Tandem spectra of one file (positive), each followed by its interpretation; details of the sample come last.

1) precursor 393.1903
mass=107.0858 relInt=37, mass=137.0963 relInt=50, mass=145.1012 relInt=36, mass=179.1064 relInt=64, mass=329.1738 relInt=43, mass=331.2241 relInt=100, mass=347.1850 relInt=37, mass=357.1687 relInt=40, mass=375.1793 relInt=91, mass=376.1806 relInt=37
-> Ion C21H29O7+, likely [M+H]+ of C21H28O7; structure open. Elutes at 7.0 min.
Peak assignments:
  107.0858: C8H11+
  137.0963: C9H13O+
  179.1064: C11H15O2+
  347.1850: C20H27O5+ (loss of CH2O2)

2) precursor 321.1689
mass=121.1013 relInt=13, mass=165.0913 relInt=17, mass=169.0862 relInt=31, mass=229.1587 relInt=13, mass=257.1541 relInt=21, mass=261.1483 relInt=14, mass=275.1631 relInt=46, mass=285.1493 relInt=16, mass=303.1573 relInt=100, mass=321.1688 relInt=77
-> Ion formula C18H25O5+; adduct and structure open. Elutes at 7.0 min.
Peak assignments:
  121.1013: C9H13+
  165.0913: C10H13O2+
  169.0862: C9H13O3+
  229.1587: C16H21O+ (loss of C2H4O4)
  257.1541: C17H21O2+ (loss of CH2O2 + H2O)
  261.1483: C16H21O3+ (loss of C2H4O2)
  285.1493: C18H21O3+ (loss of 2 H2O)
  321.1688: precursor

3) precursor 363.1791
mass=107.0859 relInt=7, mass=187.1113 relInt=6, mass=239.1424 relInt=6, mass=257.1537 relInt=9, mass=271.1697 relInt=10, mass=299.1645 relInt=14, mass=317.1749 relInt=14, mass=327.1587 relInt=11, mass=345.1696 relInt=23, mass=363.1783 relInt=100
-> Neutral losses: H2O to 345.1696, 2 H2O to 327.1587, CH2O2 to 317.1749, CH2O2 + H2O to 299.1645. By mass alone: 107.0859 C8H11+. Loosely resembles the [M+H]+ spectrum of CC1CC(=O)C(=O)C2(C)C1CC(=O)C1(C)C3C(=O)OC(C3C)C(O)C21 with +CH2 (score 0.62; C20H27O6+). Elutes at 7.0 min.

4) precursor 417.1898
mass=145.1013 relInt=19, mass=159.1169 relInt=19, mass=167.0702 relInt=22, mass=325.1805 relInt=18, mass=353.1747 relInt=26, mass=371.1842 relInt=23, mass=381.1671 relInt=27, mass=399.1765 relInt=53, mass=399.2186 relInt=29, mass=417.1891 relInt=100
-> Neutral losses: CH2O2 + H2O to 353.1747. By mass alone: 159.1169 C12H15+. Elutes at 7.0 min.

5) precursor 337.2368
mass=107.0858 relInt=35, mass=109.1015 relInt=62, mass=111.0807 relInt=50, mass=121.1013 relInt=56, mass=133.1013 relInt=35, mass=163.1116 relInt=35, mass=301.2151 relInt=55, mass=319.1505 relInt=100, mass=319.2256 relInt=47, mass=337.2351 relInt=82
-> By mass alone: 121.1013 C9H13+, 111.0807 C7H11O+, 109.1015 C8H13+, 107.0858 C8H11+. Elutes at 7.1 min.

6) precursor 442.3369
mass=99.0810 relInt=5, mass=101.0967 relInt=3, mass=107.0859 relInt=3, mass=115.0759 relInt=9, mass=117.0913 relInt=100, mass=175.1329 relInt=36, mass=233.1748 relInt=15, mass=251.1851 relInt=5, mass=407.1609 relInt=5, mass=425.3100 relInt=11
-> [M+NH4]+ of C21H44O8, probably PPG (7), CC(O)COC(C)COC(C)COC(C)COC(C)COC(C)COC(C)CO. Class: Organooxygen compounds. Elutes at 7.1 min.
Peak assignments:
  99.0810: C6H11O+
  115.0759: C6H11O2+
  117.0913: C6H13O2+
  175.1329: C9H19O3+
  233.1748: C12H25O4+
  251.1851: C12H27O5+
Structure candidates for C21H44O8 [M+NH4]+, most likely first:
  PPG (7), CC(O)COC(C)COC(C)COC(C)COC(C)COC(C)COC(C)CO, p=0.74
  CC(O)COCC(C)OCC(C)OCC(C)OCC(C)OCC(C)OCC(C)O, p=0.04
  not listed, p=0.22

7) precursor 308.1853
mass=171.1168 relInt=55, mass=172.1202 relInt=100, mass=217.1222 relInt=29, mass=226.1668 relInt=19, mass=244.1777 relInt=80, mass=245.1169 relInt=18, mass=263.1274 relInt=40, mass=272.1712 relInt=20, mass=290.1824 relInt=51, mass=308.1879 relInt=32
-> Ion C17H26NO4+, likely [M+NH4]+ of C17H22O4; structure open. Some main peaks are unassigned, so the spectrum may be mixed. Elutes at 7.1 min.

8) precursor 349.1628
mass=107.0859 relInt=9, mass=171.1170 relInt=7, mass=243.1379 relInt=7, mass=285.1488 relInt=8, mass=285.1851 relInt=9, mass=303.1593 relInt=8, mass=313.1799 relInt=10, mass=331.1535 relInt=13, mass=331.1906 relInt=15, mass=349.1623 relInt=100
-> Neutral losses: H2O to 331.1535, CH2O2 to 303.1593, CH2O2 + H2O to 285.1488. By mass alone: 171.1170 C13H15+, 107.0859 C8H11+. Elutes at 7.1 min.

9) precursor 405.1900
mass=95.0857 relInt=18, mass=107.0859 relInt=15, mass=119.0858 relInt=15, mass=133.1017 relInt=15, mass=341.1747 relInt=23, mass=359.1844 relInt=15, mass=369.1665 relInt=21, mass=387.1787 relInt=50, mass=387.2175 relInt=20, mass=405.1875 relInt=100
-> Neutral losses: CH2O2 + H2O to 341.1747. By mass alone: 119.0858 C9H11+, 107.0859 C8H11+, 95.0857 C7H11+. Elutes at 7.1 min.

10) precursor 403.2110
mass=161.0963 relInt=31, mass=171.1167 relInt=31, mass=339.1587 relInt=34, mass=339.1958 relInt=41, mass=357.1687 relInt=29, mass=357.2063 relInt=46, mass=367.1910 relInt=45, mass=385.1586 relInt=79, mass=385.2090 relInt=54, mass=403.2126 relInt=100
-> Ion formula C23H31O6+; adduct and structure open. Elutes at 7.1 min.
Peak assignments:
  161.0963: C11H13O+
  171.1167: C13H15+
  339.1958: C22H27O3+ (loss of CH2O2 + H2O)
  357.2063: C22H29O4+ (loss of CH2O2)
  367.1910: C23H27O4+ (loss of 2 H2O)
  403.2126: precursor

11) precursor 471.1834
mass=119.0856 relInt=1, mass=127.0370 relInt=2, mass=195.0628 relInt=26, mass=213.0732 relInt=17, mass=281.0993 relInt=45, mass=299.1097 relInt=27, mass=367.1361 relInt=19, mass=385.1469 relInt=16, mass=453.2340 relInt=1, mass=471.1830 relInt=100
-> [M+Na]+ of C20H32O11, probably CC(O)CC(=O)OC(C)CC(=O)OC(C)CC(=O)OC(C)CC(=O)OC(C)CC(=O)O. Class: Carboxylic acids and derivatives. Elutes at 7.2 min.
Peak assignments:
  195.0628: C8H12NaO4+
  213.0732: C8H14NaO5+
  281.0993: C12H18NaO6+
  367.1361: C16H24NaO8+
  385.1469: C16H26NaO9+ (loss of C4H6O2)
  471.1830: precursor
Structure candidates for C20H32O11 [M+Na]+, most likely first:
  CC(O)CC(=O)OC(C)CC(=O)OC(C)CC(=O)OC(C)CC(=O)OC(C)CC(=O)O, p=0.77
  not listed, p=0.23

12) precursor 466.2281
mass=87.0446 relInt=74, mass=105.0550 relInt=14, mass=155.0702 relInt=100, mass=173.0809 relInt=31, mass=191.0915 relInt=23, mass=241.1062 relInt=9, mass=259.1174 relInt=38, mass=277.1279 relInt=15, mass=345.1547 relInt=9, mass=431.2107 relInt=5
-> [M+NH4]+ of C20H32O11, probably CC(O)CC(=O)OC(C)CC(=O)OC(C)CC(=O)OC(C)CC(=O)OC(C)CC(=O)O. Class: Carboxylic acids and derivatives. Elutes at 7.2 min.
Peak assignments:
  87.0446: C4H7O2+
  105.0550: C4H9O3+
  155.0702: C8H11O3+
  173.0809: C8H13O4+
  191.0915: C8H15O5+
  259.1174: C12H19O6+
  277.1279: C12H21O7+
  345.1547: C16H25O8+
Structure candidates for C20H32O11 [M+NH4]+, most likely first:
  CC(O)CC(=O)OC(C)CC(=O)OC(C)CC(=O)OC(C)CC(=O)OC(C)CC(=O)O, p=0.73
  not listed, p=0.27

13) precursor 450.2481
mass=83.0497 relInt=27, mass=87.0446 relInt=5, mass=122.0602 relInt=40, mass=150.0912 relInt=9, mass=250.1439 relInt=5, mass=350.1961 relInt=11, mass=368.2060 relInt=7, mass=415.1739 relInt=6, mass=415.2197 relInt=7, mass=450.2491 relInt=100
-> Ranked ion formulas (unconfirmed): C24H36NO7+ 0.64. The first would be C24H32O7 as [M+NH4]+. Assuming C24H36NO7+: peaks explained: 350.1961 C19H28NO5+, 250.1439 C14H20NO3+, 150.0912 C9H12NO+, 87.0446 C4H7O2+, 83.0497 C5H7O+. Elutes at 7.2 min.

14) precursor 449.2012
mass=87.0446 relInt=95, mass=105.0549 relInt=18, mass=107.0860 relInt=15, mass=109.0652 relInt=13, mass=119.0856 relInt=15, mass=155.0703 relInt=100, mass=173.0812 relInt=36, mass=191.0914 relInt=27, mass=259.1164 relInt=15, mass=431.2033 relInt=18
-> [M+H]+ of C20H32O11; a weak lead is CC(O)CC(=O)OC(C)CC(=O)OC(C)CC(=O)OC(C)CC(=O)OC(C)CC(=O)O or something close to it. Class: Carboxylic acids and derivatives. Elutes at 7.2 min.
Peak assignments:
  87.0446: C4H7O2+
  105.0549: C4H9O3+
  107.0860: C8H11+
  109.0652: C7H9O+
  119.0856: C9H11+
  155.0703: C8H11O3+
  173.0812: C8H13O4+
  191.0914: C8H15O5+
Structure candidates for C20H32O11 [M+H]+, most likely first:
  CC(O)CC(=O)OC(C)CC(=O)OC(C)CC(=O)OC(C)CC(=O)OC(C)CC(=O)O, p=0.31
  not listed, p=0.69

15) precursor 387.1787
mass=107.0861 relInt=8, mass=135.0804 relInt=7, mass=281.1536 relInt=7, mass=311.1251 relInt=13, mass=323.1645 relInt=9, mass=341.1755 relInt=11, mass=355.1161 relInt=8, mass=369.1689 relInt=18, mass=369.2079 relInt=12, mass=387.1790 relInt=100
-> Ion formula C22H27O6+; adduct and structure open. A better scan would help confirm this. Elutes at 7.2 min.
Peak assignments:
  107.0861: C8H11+
  281.1536: C19H21O2+
  323.1645: C21H23O3+ (loss of CH2O2 + H2O)
  341.1755: C21H25O4+ (loss of CH2O2)
  387.1790: precursor

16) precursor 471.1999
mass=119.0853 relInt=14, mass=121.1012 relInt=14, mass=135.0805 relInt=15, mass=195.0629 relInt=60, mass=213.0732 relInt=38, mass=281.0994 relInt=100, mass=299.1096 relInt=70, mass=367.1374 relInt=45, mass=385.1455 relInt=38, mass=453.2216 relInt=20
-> By mass alone: 121.1012 C9H13+, 119.0853 C9H11+. Elutes at 7.2 min.

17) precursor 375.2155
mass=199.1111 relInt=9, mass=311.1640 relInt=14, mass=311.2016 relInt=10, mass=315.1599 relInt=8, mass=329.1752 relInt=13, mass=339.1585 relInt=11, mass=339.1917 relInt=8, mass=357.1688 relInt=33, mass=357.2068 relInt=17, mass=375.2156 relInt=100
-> Neutral losses: H2O to 357.2068, C2H6O to 329.1752, CH2O2 + H2O to 311.2016. Elutes at 7.3 min.

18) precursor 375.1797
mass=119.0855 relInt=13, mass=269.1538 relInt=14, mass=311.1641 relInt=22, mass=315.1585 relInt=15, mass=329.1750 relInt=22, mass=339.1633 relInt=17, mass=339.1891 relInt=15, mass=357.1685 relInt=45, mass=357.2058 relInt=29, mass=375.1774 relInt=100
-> Neutral losses: CH2O2 to 329.1750, CH2O2 + H2O to 311.1641. By mass alone: 119.0855 C9H11+. Elutes at 7.3 min.

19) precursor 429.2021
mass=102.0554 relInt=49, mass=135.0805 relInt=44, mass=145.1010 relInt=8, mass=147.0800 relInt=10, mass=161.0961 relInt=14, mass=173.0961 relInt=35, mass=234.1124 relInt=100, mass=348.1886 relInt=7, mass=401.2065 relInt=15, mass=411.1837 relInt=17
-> Ion C23H29N2O6+, likely [M+H]+ of C23H28N2O6; structure open. Elutes at 7.3 min.
Peak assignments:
  102.0554: C4H8NO2+
  147.0800: C10H11O+
  161.0961: C11H13O+
  173.0961: C12H13O+
  234.1124: C13H16NO3+
Structure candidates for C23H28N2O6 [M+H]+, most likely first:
  CC(C)(c1ccc(OCC(O)CNC=O)cc1)c1ccc(OCC2CNC(=O)O2)cc1 (in silico), p=0.15
  not listed, p=0.85

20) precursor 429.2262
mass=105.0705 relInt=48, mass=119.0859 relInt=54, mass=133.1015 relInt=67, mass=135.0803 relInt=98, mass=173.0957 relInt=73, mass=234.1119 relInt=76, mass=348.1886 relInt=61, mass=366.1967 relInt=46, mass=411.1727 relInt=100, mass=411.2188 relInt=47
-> Ion formula probably C25H33O6+. Elutes at 7.3 min.

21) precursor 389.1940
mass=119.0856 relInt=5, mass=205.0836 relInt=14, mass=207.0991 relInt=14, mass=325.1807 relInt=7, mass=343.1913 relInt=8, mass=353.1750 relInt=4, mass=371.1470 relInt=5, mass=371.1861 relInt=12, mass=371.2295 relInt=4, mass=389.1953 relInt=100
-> Ion C22H29O6+, likely [M+H]+ of C22H28O6; structure open. A better scan would help confirm this. Elutes at 7.4 min.
Peak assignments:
  119.0856: C9H11+
  325.1807: C21H25O3+ (loss of CH2O2 + H2O)
  343.1913: C21H27O4+ (loss of CH2O2)
  353.1750: C22H25O4+ (loss of 2 H2O)
  371.1861: C22H27O5+ (loss of H2O)
  389.1953: precursor
Structure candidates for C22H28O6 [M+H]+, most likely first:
  Quassin, COC1=CC(C)C2CC3OC(=O)CC4C(C)=C(OC)C(=O)C(C2(C)C1=O)C34C, p=0.14
  COC1=CC(C)C2CC3OC(=O)C=C4C(C)C5OCOC5C(C43C)C2(C)C1=O, p=0.05
  CC(C)C1(C)CC2OC23C2(C)CCC4=C(COC4=O)C2CC2OC23C1(O)C=O, p=0.03
  not listed, p=0.78

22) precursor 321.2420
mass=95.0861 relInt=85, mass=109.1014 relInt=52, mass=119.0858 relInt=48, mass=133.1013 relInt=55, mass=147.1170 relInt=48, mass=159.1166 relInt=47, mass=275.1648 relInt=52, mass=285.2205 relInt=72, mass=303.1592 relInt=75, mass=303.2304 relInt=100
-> Ion formula C20H33O3+; adduct and structure open. Elutes at 7.5 min.
Peak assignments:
  95.0861: C7H11+
  109.1014: C8H13+
  119.0858: C9H11+
  147.1170: C11H15+
  159.1166: C12H15+

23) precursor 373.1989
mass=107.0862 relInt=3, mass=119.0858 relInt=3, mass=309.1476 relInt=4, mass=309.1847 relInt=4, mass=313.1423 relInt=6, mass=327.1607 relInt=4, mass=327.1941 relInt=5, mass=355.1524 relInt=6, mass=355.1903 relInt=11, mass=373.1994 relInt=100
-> Neutral losses: H2O to 355.1903, CH2O2 to 327.1941, CH2O2 + H2O to 309.1847. By mass alone: 119.0858 C9H11+, 107.0862 C8H11+. Elutes at 7.5 min.

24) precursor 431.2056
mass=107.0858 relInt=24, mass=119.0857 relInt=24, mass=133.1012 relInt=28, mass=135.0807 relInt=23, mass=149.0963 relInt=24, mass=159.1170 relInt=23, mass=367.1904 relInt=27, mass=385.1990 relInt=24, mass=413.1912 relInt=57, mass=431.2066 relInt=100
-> Ion C24H31O7+, likely [M+H]+ of C24H30O7; structure open. Elutes at 7.5 min.
Peak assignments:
  107.0858: C8H11+
  119.0857: C9H11+
  149.0963: C10H13O+
  159.1170: C12H15+
  367.1904: C23H27O4+ (loss of CH2O2 + H2O)
  431.2066: precursor
Structure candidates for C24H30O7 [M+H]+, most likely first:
  Terretonin C, C=C1CC2(O)C3(C)CCC(=O)C(C)(C)C3=C(O)C(=O)C2(C)C2C(=O)OC(C)C(=O)C12C, p=0.31
  CC1OC2OC(=O)C3(C)CC4=C(CO)C5=C(CCC4(C)C(C1=O)C23)C(C)(C)OC(=O)C5, p=0.05
  CC1OC2OC(=O)C3(C)CC4C(C)C5=C(CC(=O)C4(C)C(C1=O)C23)C(C)(C)OC(=O)C5 (in silico), p=0.04
  not listed, p=0.60

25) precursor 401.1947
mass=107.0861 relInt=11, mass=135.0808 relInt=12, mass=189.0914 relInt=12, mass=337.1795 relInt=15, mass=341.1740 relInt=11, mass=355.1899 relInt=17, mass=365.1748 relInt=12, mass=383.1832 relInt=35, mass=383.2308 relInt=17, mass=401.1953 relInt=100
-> Ion C23H29O6+, likely [M+H]+ of C23H28O6; structure open. Elutes at 7.5 min.
Peak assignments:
  107.0861: C8H11+
  189.0914: C12H13O2+
  337.1795: C22H25O3+ (loss of CH2O2 + H2O)
  365.1748: C23H25O4+ (loss of 2 H2O)
  401.1953: precursor
Structure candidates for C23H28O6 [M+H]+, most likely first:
  CC12CCC(=O)C=C1CC(C(=O)O)C1C3CCC4(CCC(=O)O4)C3(C)CC3OC312, p=0.32
  CC12CC3OC34C(C3CC5(CC(=O)CCC54C)OC3=O)C1CCC21CCC(=O)O1, p=0.06
  CC12CCC(=O)C=C1CC(C(=O)O)C1C2C(=O)CC2(C)C1CCC21CCC(=O)O1, p=0.05
  CC12CCC(=O)C=C1C(O)C1C(=O)OC23CCC2(C)C(CCC24CCC(=O)O4)C13, p=0.04
  not listed, p=0.53

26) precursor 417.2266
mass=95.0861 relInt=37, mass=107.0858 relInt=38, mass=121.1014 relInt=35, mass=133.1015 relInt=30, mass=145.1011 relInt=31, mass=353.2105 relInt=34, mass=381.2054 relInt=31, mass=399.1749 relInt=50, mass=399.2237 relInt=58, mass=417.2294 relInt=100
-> Ion C24H33O6+, likely [M+H]+ of C24H32O6; structure open. Elutes at 7.5 min.
Peak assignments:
  95.0861: C7H11+
  107.0858: C8H11+
  121.1014: C9H13+
  417.2294: precursor
Structure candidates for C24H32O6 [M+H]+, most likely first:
  Asperterpene F, C=C1CC2C3(C)CCC(=O)C(C)(C)C3C(=O)C(O)C2(C)C2C(=O)OC(C)C(=O)C12C, p=0.30
  Atranone C, CC1=CCC2=C(C(C)C)CC(=O)OC2(C)CCC(C)=C2OC(=O)C3C2C1OC3(C)O, p=0.10
  not listed, p=0.60

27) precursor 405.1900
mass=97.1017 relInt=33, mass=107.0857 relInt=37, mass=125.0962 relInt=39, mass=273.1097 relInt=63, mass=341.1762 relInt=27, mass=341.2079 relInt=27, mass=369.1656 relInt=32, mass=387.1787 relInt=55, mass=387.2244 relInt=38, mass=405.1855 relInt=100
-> Neutral losses: CH2O2 + H2O to 341.1762. By mass alone: 125.0962 C8H13O+, 107.0857 C8H11+, 97.1017 C7H13+. Elutes at 7.6 min.

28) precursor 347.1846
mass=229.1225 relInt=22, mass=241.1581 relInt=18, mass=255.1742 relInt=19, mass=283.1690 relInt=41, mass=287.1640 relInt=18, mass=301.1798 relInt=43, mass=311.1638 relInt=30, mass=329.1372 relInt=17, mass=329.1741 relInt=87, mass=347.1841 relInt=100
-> Ion formula C20H27O5+; adduct and structure open. Elutes at 7.6 min.
Peak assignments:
  229.1225: C15H17O2+
  255.1742: C18H23O+ (loss of C2H4O4)
  283.1690: C19H23O2+ (loss of CH2O2 + H2O)
  287.1640: C18H23O3+ (loss of C2H4O2)
  301.1798: C19H25O3+ (loss of CH2O2)
  347.1841: precursor

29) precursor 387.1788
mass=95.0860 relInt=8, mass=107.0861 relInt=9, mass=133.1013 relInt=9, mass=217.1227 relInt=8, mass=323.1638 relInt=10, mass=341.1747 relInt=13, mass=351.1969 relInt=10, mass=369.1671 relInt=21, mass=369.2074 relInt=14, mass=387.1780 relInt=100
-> Neutral losses: CH2O2 to 341.1747, CH2O2 + H2O to 323.1638. By mass alone: 107.0861 C8H11+, 95.0860 C7H11+. Elutes at 7.6 min.

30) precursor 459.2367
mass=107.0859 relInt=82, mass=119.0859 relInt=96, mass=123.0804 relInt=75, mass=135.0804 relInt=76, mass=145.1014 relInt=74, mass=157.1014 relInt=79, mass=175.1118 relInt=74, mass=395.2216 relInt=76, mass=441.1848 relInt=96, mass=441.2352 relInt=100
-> Ion formula probably C26H35O7+. Elutes at 7.7 min.
Peak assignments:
  107.0859: C8H11+
  119.0859: C9H11+
  123.0804: C8H11O+
  157.1014: C12H13+
  175.1118: C12H15O+
  395.2216: C25H31O4+ (loss of CH2O2 + H2O)

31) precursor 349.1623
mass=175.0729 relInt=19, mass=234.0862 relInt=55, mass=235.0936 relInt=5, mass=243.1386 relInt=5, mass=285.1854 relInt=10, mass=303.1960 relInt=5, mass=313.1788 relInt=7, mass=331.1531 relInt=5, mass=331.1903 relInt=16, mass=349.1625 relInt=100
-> Ion formula probably C17H26NaO6+. Elutes at 7.7 min.
Peak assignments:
  175.0729: C9H12NaO2+
  234.0862: C11H15NaO4+•
  243.1386: C16H19O2+
  331.1531: C17H24NaO5+ (loss of H2O)
  349.1625: precursor

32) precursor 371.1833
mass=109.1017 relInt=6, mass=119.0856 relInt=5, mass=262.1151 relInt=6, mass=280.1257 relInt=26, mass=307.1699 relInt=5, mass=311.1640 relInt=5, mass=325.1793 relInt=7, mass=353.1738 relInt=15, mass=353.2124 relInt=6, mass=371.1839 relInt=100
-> Ion formula probably C20H28NaO5+. This ion alone may not settle the call. Elutes at 7.8 min.
Peak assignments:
  109.1017: C8H13+
  119.0856: C9H11+
  311.1640: C20H23O3+ (loss of H5NaO2)
  325.1793: C19H26NaO3+ (loss of CH2O2)
  353.1738: C20H26NaO4+ (loss of H2O)
  371.1839: precursor

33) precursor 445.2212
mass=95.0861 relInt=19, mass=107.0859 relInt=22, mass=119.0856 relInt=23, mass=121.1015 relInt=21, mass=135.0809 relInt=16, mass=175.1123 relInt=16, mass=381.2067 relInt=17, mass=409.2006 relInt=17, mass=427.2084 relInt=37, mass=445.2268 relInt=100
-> Neutral losses: 2 H2O to 409.2006, CH2O2 + H2O to 381.2067. By mass alone: 121.1015 C9H13+, 119.0856 C9H11+, 107.0859 C8H11+, 95.0861 C7H11+. Elutes at 7.8 min.

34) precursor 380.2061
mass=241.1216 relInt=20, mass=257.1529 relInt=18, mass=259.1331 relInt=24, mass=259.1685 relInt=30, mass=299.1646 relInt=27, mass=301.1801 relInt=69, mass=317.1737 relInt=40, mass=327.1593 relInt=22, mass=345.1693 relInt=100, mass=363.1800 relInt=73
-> Ion C20H30NO6+, likely [M+NH4]+ of C20H26O6; structure open. Elutes at 7.8 min.
Peak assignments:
  259.1331: C16H19O3+
  299.1646: C19H23O3+ (loss of CH7NO3)
  301.1801: C19H25O3+ (loss of CH5NO3)
  327.1593: C20H23O4+ (loss of 2 H2O + NH3)
  363.1800: C20H27O6+ (loss of NH3)

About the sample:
Source given for the study: environmental samples
Mass spectrometer: Q Exactive
Preparation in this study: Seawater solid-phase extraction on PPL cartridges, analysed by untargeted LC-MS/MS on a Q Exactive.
Material: coastal sea water DOM
Extract: PPL solid-phase extraction
Title: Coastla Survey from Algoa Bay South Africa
